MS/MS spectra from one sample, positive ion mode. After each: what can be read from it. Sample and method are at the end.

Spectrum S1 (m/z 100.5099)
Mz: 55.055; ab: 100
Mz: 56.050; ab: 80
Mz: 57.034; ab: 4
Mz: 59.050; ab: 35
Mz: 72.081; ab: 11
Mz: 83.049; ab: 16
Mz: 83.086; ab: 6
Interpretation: Unassigned. The spectrum may be mixed. Observed at 72 s. Collision energy 30.

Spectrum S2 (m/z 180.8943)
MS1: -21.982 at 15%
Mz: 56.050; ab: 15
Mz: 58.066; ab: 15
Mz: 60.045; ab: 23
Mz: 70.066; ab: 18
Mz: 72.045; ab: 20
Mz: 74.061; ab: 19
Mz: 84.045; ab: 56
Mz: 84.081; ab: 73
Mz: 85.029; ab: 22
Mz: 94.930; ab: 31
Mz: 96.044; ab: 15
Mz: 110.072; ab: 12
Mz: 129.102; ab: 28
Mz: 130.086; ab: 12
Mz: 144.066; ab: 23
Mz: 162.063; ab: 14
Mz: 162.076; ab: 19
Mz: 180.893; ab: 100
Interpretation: Unknown. Observed at 45 s. Collision energy 30.

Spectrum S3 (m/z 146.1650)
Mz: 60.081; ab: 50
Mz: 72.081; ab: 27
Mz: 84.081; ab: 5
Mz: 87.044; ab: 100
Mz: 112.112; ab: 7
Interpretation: Composition C7H20N3+; not identified further. The spectrum may be mixed. Observed at 52 s. Collision energy 30.

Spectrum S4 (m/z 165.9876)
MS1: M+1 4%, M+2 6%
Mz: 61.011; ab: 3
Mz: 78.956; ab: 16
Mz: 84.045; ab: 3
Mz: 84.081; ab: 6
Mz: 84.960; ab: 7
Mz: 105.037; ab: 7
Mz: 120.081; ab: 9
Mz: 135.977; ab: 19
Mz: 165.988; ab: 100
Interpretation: Neutral losses: CH2O to 135.977. Observed at 46 s. Collision energy 30.

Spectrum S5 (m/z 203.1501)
Mz: 60.045; ab: 24; annotation: C2H6NO+
Mz: 70.066; ab: 27; annotation: C4H8N+
Mz: 84.045; ab: 5; annotation: C4H6NO+
Mz: 86.097; ab: 100; annotation: C5H12N+
Mz: 88.087; ab: 4; annotation: C3H10N3+
Mz: 100.076; ab: 10; annotation: C5H10NO+
Mz: 116.070; ab: 93; annotation: C5H10NO2+ (loss of C3H9N3)
Mz: 126.055; ab: 4
Mz: 138.055; ab: 6
Mz: 144.102; ab: 43; annotation: C7H14NO2+ (loss of CH5N3)
Mz: 185.092; ab: 4
Mz: 203.153; ab: 12
Interpretation: C8H19N4O2+; most likely C8H18N4O2 as [M+H]+. No structure assigned. Likely class: Carboxylic acids and derivatives. Confidence 0.79. The spectrum may be mixed. Observed at 56 s. Collision energy 30.

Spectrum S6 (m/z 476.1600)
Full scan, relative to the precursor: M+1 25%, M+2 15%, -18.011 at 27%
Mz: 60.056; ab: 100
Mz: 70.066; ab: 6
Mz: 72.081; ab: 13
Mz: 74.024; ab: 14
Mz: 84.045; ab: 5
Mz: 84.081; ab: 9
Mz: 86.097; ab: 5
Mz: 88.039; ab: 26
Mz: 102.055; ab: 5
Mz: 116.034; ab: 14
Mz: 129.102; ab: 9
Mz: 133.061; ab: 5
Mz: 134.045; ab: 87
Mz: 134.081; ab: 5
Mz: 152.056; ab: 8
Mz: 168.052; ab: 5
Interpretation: Small ions: 129.102 C6H13N2O+, 116.034 C4H6NO3+, 102.055 C4H8NO2+, 88.039 C3H6NO2+, 84.081 C5H10N+, 84.045 C4H6NO+, 74.024 C2H4NO2+, 72.081 C4H10N+, 70.066 C4H8N+. Formula candidates: C21H26N5O6S+ 0.14. Observed at 51 s. Collision energy 30.

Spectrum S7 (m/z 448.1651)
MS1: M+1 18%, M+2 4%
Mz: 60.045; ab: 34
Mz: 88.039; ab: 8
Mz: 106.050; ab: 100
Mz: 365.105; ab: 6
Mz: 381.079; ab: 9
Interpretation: Small ions: 106.050 C3H8NO3+, 88.039 C3H6NO2+, 60.045 C2H6NO+. Formula candidates: C28H22N3O3+ 0.36. Observed at 50 s. Collision energy 30.

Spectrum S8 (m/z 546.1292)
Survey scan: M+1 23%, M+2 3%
Mz: 69.034; ab: 31; annotation: C4H5O+
Mz: 69.965; ab: 11
Mz: 71.013; ab: 14; annotation: C3H3O2+
Mz: 85.029; ab: 22; annotation: C4H5O2+
Mz: 97.028; ab: 66; annotation: C5H5O2+
Mz: 113.023; ab: 28; annotation: C5H5O3+
Mz: 131.034; ab: 12; annotation: C5H7O4+
Mz: 141.018; ab: 53; annotation: C6H5O4+
Mz: 159.028; ab: 12; annotation: C6H7O5+
Mz: 187.024; ab: 100; annotation: C7H7O6+
Mz: 205.034; ab: 29; annotation: C7H9O7+
Mz: 213.972; ab: 7
Mz: 219.050; ab: 7; annotation: C8H11O7+
Mz: 223.203; ab: 9
Mz: 345.045; ab: 26
Mz: 363.056; ab: 32; annotation: C13H15O12+
Mz: 381.067; ab: 24; annotation: C13H17O13+
Mz: 392.891; ab: 8
Interpretation: C18H28NO18+; most likely C18H24O18 as [M+NH4]+. No structure assigned. Confidence 0.83. Observed at 71 s. Collision energy 30.

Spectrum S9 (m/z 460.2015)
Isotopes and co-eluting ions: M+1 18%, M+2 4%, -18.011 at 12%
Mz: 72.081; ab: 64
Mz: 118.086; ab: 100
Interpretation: Small ions: 118.086 C5H12NO2+, 72.081 C4H10N+. Formula candidates: C17H34NO13+ 0.49; C30H26N3O2+ 0.46. Observed at 53 s. Collision energy 30.

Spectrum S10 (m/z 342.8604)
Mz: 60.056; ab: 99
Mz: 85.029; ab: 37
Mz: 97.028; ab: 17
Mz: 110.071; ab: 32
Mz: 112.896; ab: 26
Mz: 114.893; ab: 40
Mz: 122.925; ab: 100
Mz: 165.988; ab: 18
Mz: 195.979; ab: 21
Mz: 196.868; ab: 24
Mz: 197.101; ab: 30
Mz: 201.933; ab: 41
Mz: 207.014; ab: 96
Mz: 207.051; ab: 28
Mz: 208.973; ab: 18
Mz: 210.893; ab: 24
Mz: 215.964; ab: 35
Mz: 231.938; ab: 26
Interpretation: Small ions: 110.071 C5H8N3+, 97.028 C5H5O2+, 85.029 C4H5O2+. The spectrum may be mixed. Observed at 46 s. Collision energy 30.

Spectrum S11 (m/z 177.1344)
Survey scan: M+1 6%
Mz: 88.021; ab: 5
Mz: 118.086; ab: 100; annotation: C5H12NO2+ (loss of CH5N3)
Mz: 149.023; ab: 14
Interpretation: C6H17N4O2+; most likely C6H16N4O2 as [M+H]+. No structure assigned. Confidence 0.80. Observed at 63 s. Collision energy 30.
Ranked candidates for C6H16N4O2 [M+H]+: 15% NC(N)=NCCNCC(O)CO (in silico) | 6% 2-[(4S)-4-amino-5,5-dihydroxypentyl]guanidine, NC(N)=NCCCC(N)C(O)O | 79% none of these

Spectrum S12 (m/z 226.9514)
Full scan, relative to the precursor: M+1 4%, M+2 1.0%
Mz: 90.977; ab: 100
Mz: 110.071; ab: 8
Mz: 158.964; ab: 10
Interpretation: Probably not a sample metabolite as such: salt cluster ion, C3HO4F3Na3+. Confidence 0.97. Observed at 46 s. Collision energy 30.

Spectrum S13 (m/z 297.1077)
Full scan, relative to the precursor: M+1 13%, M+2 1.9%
Mz: 85.040; ab: 39; annotation: C3H5N2O+
Mz: 88.039; ab: 55; annotation: C3H6NO2+
Mz: 107.049; ab: 16; annotation: C7H7O+
Mz: 119.049; ab: 15; annotation: C8H7O+
Mz: 123.044; ab: 20; annotation: C7H7O2+
Mz: 136.076; ab: 98; annotation: C8H10NO+
Mz: 146.060; ab: 10; annotation: C9H8NO+
Mz: 147.044; ab: 11; annotation: C9H7O2+
Mz: 165.055; ab: 73; annotation: C9H9O3+
Mz: 182.081; ab: 100; annotation: C9H12NO3+
Mz: 191.081; ab: 8; annotation: C10H11N2O2+
Mz: 216.066; ab: 32; annotation: C12H10NO3+ (loss of CH7NO3)
Mz: 233.092; ab: 12; annotation: C12H13N2O3+ (loss of CH2O2 + H2O)
Mz: 237.087; ab: 27; annotation: C11H13N2O4+ (loss of C2H4O2)
Mz: 251.103; ab: 55; annotation: C12H15N2O4+ (loss of CH2O2)
Mz: 262.071; ab: 31; annotation: C13H12NO5+ (loss of H2O + NH3)
Mz: 279.097; ab: 12; annotation: C13H15N2O5+ (loss of H2O)
Mz: 297.108; ab: 41; annotation: C13H17N2O6+ precursor
Interpretation: [M+H]+ of C13H16N2O6; a weak lead is Aspartyltyrosine, NC(CC(=O)O)C(=O)NC(Cc1ccc(O)cc1)C(=O)O or something close to it. Likely class: Carboxylic acids and derivatives. Confidence 0.53. Observed at 56 s. Collision energy 30.
Ranked candidates for C13H16N2O6 [M+H]+: 42% Aspartyltyrosine, NC(CC(=O)O)C(=O)NC(Cc1ccc(O)cc1)C(=O)O | 4% NC(CC(=O)NC(Cc1ccc(O)cc1)C(=O)O)C(=O)O | 54% none of these

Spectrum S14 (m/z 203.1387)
Mz: 60.045; ab: 24; annotation: C2H6NO+
Mz: 70.066; ab: 32; annotation: C4H8N+
Mz: 84.045; ab: 6; annotation: C4H6NO+
Mz: 86.097; ab: 87; annotation: C5H12N+
Mz: 88.087; ab: 6
Mz: 100.076; ab: 11; annotation: C5H10NO+
Mz: 116.070; ab: 100; annotation: C5H10NO2+ (loss of C4H9NO)
Mz: 126.055; ab: 4; annotation: C6H8NO2+ (loss of C3H11NO)
Mz: 138.055; ab: 6
Mz: 144.102; ab: 45; annotation: C7H14NO2+ (loss of C2H5NO)
Mz: 185.092; ab: 4
Interpretation: C9H19N2O3+; most likely C9H18N2O3 as [M+H]+. No structure assigned. Confidence 0.82. The spectrum may be mixed. Observed at 57 s. Collision energy 30.

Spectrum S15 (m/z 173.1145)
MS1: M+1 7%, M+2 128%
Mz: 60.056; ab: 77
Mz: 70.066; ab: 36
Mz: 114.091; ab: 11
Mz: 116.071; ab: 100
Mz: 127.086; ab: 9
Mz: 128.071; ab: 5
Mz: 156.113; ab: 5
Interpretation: Small ions: 156.113 C7H14N3O+, 127.086 C6H11N2O+, 116.071 C5H10NO2+, 114.091 C6H12NO+. Observed at 52 s. Collision energy 30.

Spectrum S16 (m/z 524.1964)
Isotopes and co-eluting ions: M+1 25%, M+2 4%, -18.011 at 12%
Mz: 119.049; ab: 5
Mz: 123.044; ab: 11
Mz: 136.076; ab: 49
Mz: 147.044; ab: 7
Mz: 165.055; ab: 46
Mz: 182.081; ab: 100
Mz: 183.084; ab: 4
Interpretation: Small ions: 136.076 C8H10NO+, 123.044 C7H7O2+. Observed at 53 s. Collision energy 30.

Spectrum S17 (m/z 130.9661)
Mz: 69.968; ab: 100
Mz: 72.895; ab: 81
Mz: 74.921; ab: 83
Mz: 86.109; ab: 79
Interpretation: Likely inorganic or metal-containing ion. Confidence 0.65. The spectrum may be mixed. Observed at 4 s. Collision energy 30.

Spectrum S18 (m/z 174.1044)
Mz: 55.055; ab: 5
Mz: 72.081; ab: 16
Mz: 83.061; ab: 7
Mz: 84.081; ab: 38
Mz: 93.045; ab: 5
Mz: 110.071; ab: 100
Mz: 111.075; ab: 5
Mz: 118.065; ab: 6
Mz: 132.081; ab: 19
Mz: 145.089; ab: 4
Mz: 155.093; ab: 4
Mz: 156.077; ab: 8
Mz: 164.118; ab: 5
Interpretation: Small ions: 132.081 C9H10N+, 118.065 C8H8N+, 93.045 C5H5N2+, 84.081 C5H10N+, 83.061 C4H7N2+, 72.081 C4H10N+. Observed at 37 s. Collision energy 30.

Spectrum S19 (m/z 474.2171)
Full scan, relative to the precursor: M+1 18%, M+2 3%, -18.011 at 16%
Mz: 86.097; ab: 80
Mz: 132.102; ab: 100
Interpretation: Small ions: 132.102 C6H14NO2+, 86.097 C5H12N+. Formula candidates: C18H36NO13+ 0.76; C31H28N3O2+ 0.11. Observed at 55 s. Collision energy 30.

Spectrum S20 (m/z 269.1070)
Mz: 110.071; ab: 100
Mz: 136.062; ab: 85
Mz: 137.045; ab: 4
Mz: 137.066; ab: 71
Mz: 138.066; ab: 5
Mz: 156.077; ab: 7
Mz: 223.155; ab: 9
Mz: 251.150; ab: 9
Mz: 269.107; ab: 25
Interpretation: Composition C10H14N5O4+; not identified further. What was isolated is the M+1 isotope of that ion. Confidence 0.97. The spectrum may be mixed. Observed at 81 s. Collision energy 30.

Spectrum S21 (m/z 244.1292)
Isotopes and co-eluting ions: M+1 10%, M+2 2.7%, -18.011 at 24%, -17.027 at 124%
Mz: 70.066; ab: 34; annotation: C4H8N+
Mz: 83.061; ab: 20; annotation: C4H7N2+
Mz: 84.045; ab: 48; annotation: C4H6NO+
Mz: 84.081; ab: 6; annotation: C5H10N+
Mz: 112.050; ab: 97; annotation: C4H6N3O+
Mz: 113.034; ab: 24; annotation: C4H5N2O2+
Mz: 116.070; ab: 100; annotation: C5H10NO2+
Mz: 129.066; ab: 6; annotation: C5H9N2O2+
Mz: 181.097; ab: 12; annotation: C9H13N2O2+ (loss of CH5NO2)
Mz: 209.092; ab: 15; annotation: C10H13N2O3+ (loss of H2O + NH3)
Mz: 226.119; ab: 64; annotation: C10H16N3O3+ (loss of H2O)
Mz: 227.102; ab: 99; annotation: C10H15N2O4+ (loss of NH3)
Interpretation: [M+H]+ of C10H17N3O4; a weak lead is glutaminylproline, NC(=O)CCC(N)C(=O)N1CCCC1C(=O)O or something close to it. Confidence 0.59. Observed at 77 s. Collision energy 30.
Ranked candidates for C10H17N3O4 [M+H]+: 59% glutaminylproline, NC(=O)CCC(N)C(=O)N1CCCC1C(=O)O | 41% none of these

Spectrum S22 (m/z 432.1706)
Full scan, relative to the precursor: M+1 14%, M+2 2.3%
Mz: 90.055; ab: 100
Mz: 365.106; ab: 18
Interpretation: Small ions: 90.055 C3H8NO2+. Formula candidates: C28H22N3O2+ 0.36. Observed at 49 s. Collision energy 30.

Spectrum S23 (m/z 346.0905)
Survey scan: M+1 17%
Mz: 81.034; ab: 20; annotation: C5H5O+
Mz: 136.062; ab: 100; annotation: C5H6N5+
Mz: 346.091; ab: 6; annotation: C11H17N5O6P+ precursor
Interpretation: [M+H]+ of C11H16N5O6P; a weak lead is COP(=O)(O)OCC1OC(n2cnc3c(N)ncnc32)CC1O or something close to it. Likely class: Purine nucleotides. Confidence 0.51. Observed at 82 s. Collision energy 30.
Ranked candidates for C11H16N5O6P [M+H]+: 14% COP(=O)(O)OCC1OC(n2cnc3c(N)ncnc32)CC1O | 13% COC1CC(n2cnc3c(N)ncnc32)OC1COP(=O)(O)O | 73% none of these

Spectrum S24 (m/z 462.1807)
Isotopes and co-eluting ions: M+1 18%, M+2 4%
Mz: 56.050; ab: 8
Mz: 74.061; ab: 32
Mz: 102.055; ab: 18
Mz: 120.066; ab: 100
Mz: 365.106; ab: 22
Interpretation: Small ions: 120.066 C4H10NO3+, 102.055 C4H8NO2+, 74.061 C3H8NO+, 56.050 C3H6N+. Formula candidates: C29H24N3O3+ 0.38. Observed at 50 s. Collision energy 30.

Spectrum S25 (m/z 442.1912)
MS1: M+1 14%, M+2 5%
Mz: 72.081; ab: 16; annotation: C4H10N+
Mz: 100.076; ab: 6; annotation: C5H10NO+
Mz: 101.060; ab: 25; annotation: C5H9O2+
Mz: 118.086; ab: 100; annotation: C5H12NO2+
Interpretation: Best ion formula, uncertain: C17H32NO12+. Another ion of the same compound would help confirm this. Confidence 0.56. Observed at 74 s. Collision energy 30.

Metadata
MS platform: Thermo Scientific Q Exactive Plus
MassIVE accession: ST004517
